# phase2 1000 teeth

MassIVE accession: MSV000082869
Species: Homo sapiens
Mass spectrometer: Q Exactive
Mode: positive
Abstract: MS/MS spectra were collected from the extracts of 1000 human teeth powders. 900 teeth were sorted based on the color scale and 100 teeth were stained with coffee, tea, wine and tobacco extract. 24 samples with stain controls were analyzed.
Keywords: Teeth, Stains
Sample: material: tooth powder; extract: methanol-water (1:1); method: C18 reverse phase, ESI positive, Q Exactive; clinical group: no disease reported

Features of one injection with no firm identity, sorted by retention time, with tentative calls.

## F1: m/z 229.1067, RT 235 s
- 87.0441 / 999 "C4H7O2+"
- 105.0546 / 98 "C4H9O3+"
- 143.0702 / 150 "C7H11O3+"
- 151.0388 / 18
- 229.1068 / 104 "precursor"
Interpretation: Ion formula probably C11H17O5+. Possibly formed in the source. Confidence 0.77.

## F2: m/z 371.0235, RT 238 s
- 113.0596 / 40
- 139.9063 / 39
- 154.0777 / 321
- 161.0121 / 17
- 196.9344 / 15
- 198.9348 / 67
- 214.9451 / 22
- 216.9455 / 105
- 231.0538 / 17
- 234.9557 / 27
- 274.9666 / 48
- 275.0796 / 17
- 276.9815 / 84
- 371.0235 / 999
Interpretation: Reads as inorganic or metal-containing ion. Confidence 0.80.

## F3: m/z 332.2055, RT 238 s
- 87.0441 / 691 "C4H7O2+"
- 101.0027 / 28
- 105.0546 / 43 "C4H9O3+"
- 113.0596 / 999 "C6H9O2+"
- 114.0632 / 242
- 137.0960 / 34
- 143.0704 / 305 "C7H11O3+"
- 149.0598 / 147 "C9H9O2+"
- 169.1228 / 48 "C10H17O2+"
- 211.0959 / 400
- 219.1740 / 38
- 227.1281 / 38
- 229.1071 / 779 "C11H17O5+"
- 314.1377 / 34
Interpretation: Ion formula probably C16H30NO6+. A better scan would help confirm this. Confidence 0.77.

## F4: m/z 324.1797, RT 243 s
- 101.0597 / 999 "C5H9O2+"
- 145.0858 / 210 "C7H13O3+"
- 262.1440 / 44 "C15H20NO3+"
- 278.1383 / 293 "C15H20NO4+"
- 324.1804 / 200 "precursor"
Interpretation: Ion C17H26NO5+, likely [M+H]+ of C17H25NO5; structure open. Confidence 0.89.

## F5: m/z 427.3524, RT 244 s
- 88.0393 / 11
- 107.0490 / 23 "C7H7O+"
- 113.0596 / 560 "C6H9O2+"
- 130.1590 / 12
- 131.0702 / 9
- 135.0803 / 220 "C9H11O+"
- 145.0644 / 9
- 173.0959 / 172 "C12H13O+"
- 209.1171 / 115 "C12H17O3+"
- 212.1643 / 63 "C12H22NO2+"
- 297.2892 / 30 "C18H37N2O+"
- 341.3156 / 20
- 427.3527 / 999 "precursor"
Interpretation: Ion formula probably C24H47N2O4+. A better scan would help confirm this. Confidence 0.78.

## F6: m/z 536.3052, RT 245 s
- 89.0597 / 117 "C4H9O2+"
- 95.0854 / 94 "C7H11+"
- 113.0596 / 999 "C6H9O2+"
- 123.0803 / 223 "C8H11O+"
- 127.0752 / 123 "C7H11O2+"
- 129.0908 / 214 "C7H13O2+"
- 133.0858 / 108 "C6H13O3+"
- 151.0752 / 53 "C9H11O2+"
- 167.1065 / 79 "C10H15O2+"
- 195.1012 / 57 "C11H15O3+"
- 211.0963 / 657 "C11H15O4+"
- 213.1119 / 127 "C11H17O4+"
- 267.1700 / 66
- 301.1633 / 111 "C15H25O6+"
Interpretation: Ion C25H46NO11+, likely [M+NH4]+ of C25H42O11; structure open. Confidence 0.72.

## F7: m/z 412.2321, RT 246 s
- 83.0492 / 53 "C5H7O+"
- 89.0597 / 780 "C4H9O2+"
- 113.0596 / 52 "C6H9O2+"
- 127.0753 / 862 "C7H11O2+"
- 133.0858 / 560 "C6H13O3+"
- 134.0600 / 269 "C8H8NO+"
- 161.0960 / 38
- 167.0259 / 52
- 178.0862 / 356 "C10H12NO2+"
- 192.1016 / 62 "C11H14NO2+"
- 216.1019 / 735 "C13H14NO2+"
- 234.1122 / 70 "C13H16NO3+"
- 262.1435 / 431 "C15H20NO3+"
- 366.1911 / 999 "C19H28NO6+"
Interpretation: Ion C21H34NO7+, likely [M+H]+ of C21H33NO7; structure open. Confidence 0.77.

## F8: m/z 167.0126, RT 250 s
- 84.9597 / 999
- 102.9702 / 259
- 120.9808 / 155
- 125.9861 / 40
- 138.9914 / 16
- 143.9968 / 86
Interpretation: Reads as inorganic or metal-containing ion. Confidence 0.80.

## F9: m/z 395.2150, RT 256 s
- 88.0393 / 35 "C3H6NO2+"
- 113.0596 / 870 "C6H9O2+"
- 116.0342 / 17
- 123.1165 / 19
- 137.1326 / 30
- 143.0702 / 21
- 180.1382 / 41 "C11H18NO+"
- 265.1536 / 55 "C14H21N2O3+"
- 267.1694 / 9
- 307.1994 / 38 "C15H28N2NaO3+"
- 309.1785 / 402 "C14H26N2NaO4+"
- 351.2263 / 44 "C17H32N2NaO4+"
- 395.2140 / 999 "precursor"
Interpretation: Ion formula probably C18H32N2NaO6+. Confidence 0.61.

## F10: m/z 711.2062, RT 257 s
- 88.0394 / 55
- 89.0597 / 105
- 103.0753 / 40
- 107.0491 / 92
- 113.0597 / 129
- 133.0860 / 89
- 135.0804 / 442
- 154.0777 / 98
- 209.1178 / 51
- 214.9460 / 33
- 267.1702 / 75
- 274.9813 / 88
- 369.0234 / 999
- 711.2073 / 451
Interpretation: Low-mass fragments fit 135.0804 C9H11O+, 133.0860 C6H13O3+, 113.0597 C6H9O2+, 107.0491 C7H7O+, 89.0597 C4H9O2+, 88.0394 C3H6NO2+.

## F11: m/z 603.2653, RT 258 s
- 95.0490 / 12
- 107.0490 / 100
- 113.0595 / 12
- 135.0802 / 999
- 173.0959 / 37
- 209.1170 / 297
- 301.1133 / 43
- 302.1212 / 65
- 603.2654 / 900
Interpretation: Formula candidates: C28H43O14+ 0.54. Top candidate: [M+H]+ of C28H42O14. Assuming C28H43O14+: fragment formulas: 301.1133 C10H21O10+, 209.1170 C12H17O3+, 135.0802 C9H11O+, 107.0490 C7H7O+.

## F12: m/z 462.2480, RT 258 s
- 87.0441 / 397 "C4H7O2+"
- 113.0596 / 999 "C6H9O2+"
- 131.0492 / 16
- 133.0647 / 11
- 135.0440 / 128 "C8H7O2+"
- 135.0800 / 12
- 143.0703 / 218 "C7H11O3+"
- 155.1065 / 10
- 173.0961 / 275 "C12H13O+"
- 209.1173 / 12
- 255.1702 / 30
- 277.1431 / 84 "C16H21O4+"
- 359.2179 / 15
Interpretation: Ion formula C25H36NO7+; adduct and structure open. Likely class: Benzene and substituted derivatives. A better scan would help confirm this. Confidence 0.97.

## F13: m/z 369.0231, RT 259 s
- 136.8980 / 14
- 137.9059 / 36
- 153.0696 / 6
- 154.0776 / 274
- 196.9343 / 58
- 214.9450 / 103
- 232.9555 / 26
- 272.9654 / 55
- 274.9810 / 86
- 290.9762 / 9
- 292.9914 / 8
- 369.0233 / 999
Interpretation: Reads as inorganic or metal-containing ion. Confidence 0.80.

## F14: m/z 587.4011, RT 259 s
- 88.0394 / 20
- 89.0598 / 25
- 113.0596 / 999 "C6H9O2+"
- 142.1590 / 20
- 168.1383 / 69 "C10H18NO+"
- 185.1647 / 358 "C10H21N2O+"
- 247.2014 / 83 "C12H27N2O3+"
- 255.1702 / 67 "C13H23N2O3+"
- 315.2276 / 53 "C16H31N2O4+"
- 395.3016 / 189
- 413.3480 / 24
- 457.3381 / 47 "C23H45N4O5+"
- 525.3641 / 33
- 587.4026 / 31 "precursor"
Interpretation: Ion C29H55N4O8+, likely [M+H]+ of C29H54N4O8; structure open. Likely class: Carboxylic acids and derivatives. Confidence 0.89.

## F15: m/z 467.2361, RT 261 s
- 113.0596 / 160 "C6H9O2+"
- 212.1643 / 12
- 251.1727 / 102 "C12H24N2NaO2+"
- 255.1701 / 12
- 277.1519 / 16 "C13H22N2NaO3+"
- 293.1829 / 11
- 319.1990 / 22 "C16H28N2NaO3+"
- 321.1782 / 109 "C15H26N2NaO4+"
- 337.2093 / 47 "C16H30N2NaO4+"
- 379.2202 / 33 "C18H32N2NaO5+"
- 381.1995 / 326 "C17H30N2NaO6+"
- 407.2151 / 167 "C19H32N2NaO6+"
- 423.2464 / 26 "C20H36N2NaO6+"
- 467.2359 / 999 "precursor"
Interpretation: Ion C21H36N2NaO8+, likely [M+Na]+ of C21H36N2O8; structure open. Likely class: Carboxylic acids and derivatives. Confidence 0.84.

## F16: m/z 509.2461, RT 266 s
- 88.0393 / 23
- 113.0596 / 153 "C6H9O2+"
- 212.1642 / 45 "C12H22NO2+"
- 255.1699 / 25
- 277.1519 / 49 "C13H22N2NaO3+"
- 319.1989 / 78 "C16H28N2NaO3+"
- 321.1781 / 440 "C15H26N2NaO4+"
- 363.2252 / 52 "C18H32N2NaO4+"
- 385.2326 / 20
- 407.2151 / 999 "C19H32N2NaO6+"
- 423.2042 / 63
- 509.2446 / 803 "precursor"
Interpretation: Ion C23H38N2NaO9+, likely [M+Na]+ of C23H38N2O9; structure open. Likely class: Carboxylic acids and derivatives. Confidence 0.80.

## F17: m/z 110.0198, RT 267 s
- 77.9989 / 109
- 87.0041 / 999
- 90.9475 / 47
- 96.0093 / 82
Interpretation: Probably not a sample metabolite as such: magnesium adduct ion, MgC2H4N3O+. A better scan would help confirm this. Confidence 0.90.

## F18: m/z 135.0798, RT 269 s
- 79.0544 / 41 "C6H7+"
- 91.0542 / 99 "C7H7+"
- 95.0491 / 11
- 105.0698 / 104 "C8H9+"
- 107.0491 / 98 "C7H7O+"
- 107.0854 / 999 "C8H11+"
- 109.0647 / 49 "C7H9O+"
- 124.0519 / 10
- 135.0804 / 209 "precursor"
Interpretation: Ion C9H11O+, likely [M+H]+ of C9H10O; structure open. Likely class: Benzene and substituted derivatives. Confidence 0.88.
Structure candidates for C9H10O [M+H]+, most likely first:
  0.15 3,4-Dimethylbenzaldehyde, Cc1ccc(C=O)cc1C
  0.07 2,4-Dimethylbenzaldehyde, Cc1ccc(C=O)c(C)c1
  0.04 3,5-Dimethylbenzaldehyde, Cc1cc(C)cc(C=O)c1
  0.74 other

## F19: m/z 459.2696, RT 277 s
- 88.0394 / 12
- 101.0597 / 718 "C5H9O2+"
- 113.0596 / 999 "C6H9O2+"
- 119.0702 / 14
- 131.0703 / 14
- 145.1012 / 11
- 169.1221 / 15
- 181.0023 / 33
- 209.1323 / 13
- 251.1793 / 175 "C19H23+"
- 255.1702 / 46 "C13H23N2O3+"
- 373.2332 / 15
- 385.2331 / 14
Interpretation: Ion C22H39N2O8+, likely [M+H]+ of C22H38N2O8; structure open. Likely class: Carboxylic acids and derivatives. Confidence 0.84.

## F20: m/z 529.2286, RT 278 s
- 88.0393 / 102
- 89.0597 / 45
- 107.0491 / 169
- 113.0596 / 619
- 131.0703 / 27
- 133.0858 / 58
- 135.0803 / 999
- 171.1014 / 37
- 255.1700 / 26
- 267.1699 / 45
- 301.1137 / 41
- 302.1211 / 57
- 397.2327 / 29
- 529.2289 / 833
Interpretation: Formula candidates: C26H33N4O8+ 0.29. Low-mass fragments fit 135.0803 C9H11O+, 133.0858 C6H13O3+, 113.0596 C6H9O2+, 107.0491 C7H7O+, 88.0393 C3H6NO2+.

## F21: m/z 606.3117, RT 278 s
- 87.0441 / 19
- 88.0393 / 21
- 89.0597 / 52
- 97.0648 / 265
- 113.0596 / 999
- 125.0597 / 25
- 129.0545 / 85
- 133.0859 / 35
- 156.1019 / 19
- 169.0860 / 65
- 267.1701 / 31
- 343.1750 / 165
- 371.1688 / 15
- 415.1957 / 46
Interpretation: Formula candidates: C28H48NO13+ 0.87. Top candidate: [M+NH4]+ of C28H44O13. Assuming C28H48NO13+: main product ions: 415.1957 C20H31O9+, 343.1750 C17H27O7+, 169.0860 C9H13O3+, 129.0545 C6H9O3+, 113.0596 C6H9O2+, 97.0648 C6H9O+, 89.0597 C4H9O2+.

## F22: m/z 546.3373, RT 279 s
- 88.0393 / 133 "C3H6NO2+"
- 89.0597 / 71 "C4H9O2+"
- 95.0855 / 11
- 113.0596 / 999 "C6H9O2+"
- 123.0803 / 18
- 131.0702 / 74 "C6H11O3+"
- 133.0858 / 159 "C6H13O3+"
- 143.0702 / 34
- 151.0961 / 10
- 171.1013 / 15
- 177.1120 / 24
- 267.1700 / 130 "C14H23N2O3+"
- 311.1482 / 11
- 397.2332 / 94 "C20H33N2O6+"
Interpretation: Ion C26H48N3O9+, likely [M+NH4]+ of C26H44N2O9; structure open. Another ion of the same compound would help confirm this. Confidence 0.74.

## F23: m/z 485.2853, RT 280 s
- 88.0393 / 434 "C3H6NO2+"
- 95.0854 / 85 "C7H11+"
- 113.0596 / 999 "C6H9O2+"
- 123.0803 / 220 "C8H11O+"
- 142.1590 / 106 "C9H20N+"
- 151.0753 / 86 "C9H11O2+"
- 169.0858 / 108 "C9H13O3+"
- 212.1643 / 273 "C12H22NO2+"
- 213.1119 / 203 "C11H17O4+"
- 229.1909 / 169 "C12H25N2O2+"
- 255.1700 / 800 "C13H23N2O3+"
- 317.2067 / 323 "C15H29N2O5+"
- 397.2326 / 146 "C20H33N2O6+"
- 485.2854 / 690 "precursor"
Interpretation: Ion formula probably C24H41N2O8+. Confidence 0.65.

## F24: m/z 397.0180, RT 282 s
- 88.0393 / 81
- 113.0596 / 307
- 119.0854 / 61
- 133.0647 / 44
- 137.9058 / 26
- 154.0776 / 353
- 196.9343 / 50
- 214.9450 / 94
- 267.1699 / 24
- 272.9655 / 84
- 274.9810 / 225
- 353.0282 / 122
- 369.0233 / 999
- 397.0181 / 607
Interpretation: Formula candidates: C19H14BrN2O3+ 0.35. Neutral losses: CO to 369.0233, CO2 to 353.0282. Low-mass fragments fit 119.0854 C9H11+, 113.0596 C6H9O2+, 88.0393 C3H6NO2+.

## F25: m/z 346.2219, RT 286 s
- 83.0856 / 17
- 97.0648 / 17
- 107.0855 / 25
- 113.0596 / 490 "C6H9O2+"
- 135.1166 / 25
- 138.0548 / 65
- 146.0598 / 49
- 150.0548 / 80 "C8H8NO2+"
- 155.1064 / 87 "C9H15O2+"
- 166.0861 / 172 "C9H12NO2+"
- 178.0861 / 999 "C10H12NO2+"
- 300.1587 / 59
- 300.1949 / 27
- 328.1898 / 17
Interpretation: Ion formula C17H32NO6+; adduct and structure open. A better scan would help confirm this. Confidence 0.91.

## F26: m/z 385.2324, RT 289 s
- 88.0393 / 368 "C3H6NO2+"
- 113.0595 / 999 "C6H9O2+"
- 131.0702 / 22
- 212.1643 / 42 "C12H22NO2+"
- 255.1699 / 418 "C13H23N2O3+"
- 299.1960 / 15
- 385.2331 / 922 "precursor"
Interpretation: Tentatively C=C(C)C(=O)OCCOC(=O)NC1CC(C)(C)CC(C)(CNC(=O)OC)C1 or a related isomer (C19H32N2O6, [M+H]+). Likely class: Carboxylic acids and derivatives. Confidence 0.51.
Structure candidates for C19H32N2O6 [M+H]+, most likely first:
  0.41 C=C(C)C(=O)OCCOC(=O)NC1CC(C)(C)CC(C)(CNC(=O)OC)C1
  0.08 C=C(C)C(=O)OCCOC(=O)NCC1(C)CC(NC(=O)OC)CC(C)(C)C1 (in silico)
  0.51 other

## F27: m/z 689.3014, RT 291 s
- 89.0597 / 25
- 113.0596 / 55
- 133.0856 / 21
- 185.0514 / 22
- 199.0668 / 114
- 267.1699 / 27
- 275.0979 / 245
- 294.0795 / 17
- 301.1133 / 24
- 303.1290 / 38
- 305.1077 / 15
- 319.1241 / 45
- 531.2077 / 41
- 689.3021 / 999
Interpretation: Low-mass fragments fit 133.0856 C6H13O3+, 113.0596 C6H9O2+, 89.0597 C4H9O2+.

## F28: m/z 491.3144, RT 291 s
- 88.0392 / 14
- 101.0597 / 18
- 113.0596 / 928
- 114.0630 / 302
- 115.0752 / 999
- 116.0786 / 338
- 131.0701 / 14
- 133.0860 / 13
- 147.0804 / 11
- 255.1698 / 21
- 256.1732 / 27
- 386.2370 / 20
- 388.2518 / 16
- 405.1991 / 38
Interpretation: Low-mass fragments fit 115.0752 C6H11O2+, 113.0596 C6H9O2+.

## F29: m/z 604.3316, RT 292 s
- 89.0596 / 218 "C4H9O2+"
- 113.0595 / 912 "C6H9O2+"
- 133.0858 / 256 "C6H13O3+"
- 163.1116 / 249 "C11H15O+"
- 173.0959 / 97 "C12H13O+"
- 191.1064 / 999 "C12H15O2+"
- 217.1222 / 162 "C14H17O2+"
- 219.1015 / 321 "C13H15O3+"
- 219.1363 / 92
- 235.1326 / 98 "C14H19O3+"
- 263.1273 / 165 "C15H19O4+"
- 281.1377 / 329 "C15H21O5+"
- 325.1642 / 99 "C17H25O6+"
- 369.1905 / 539 "C19H29O7+"
Interpretation: Ion formula probably C29H50NO12+. Confidence 0.59.
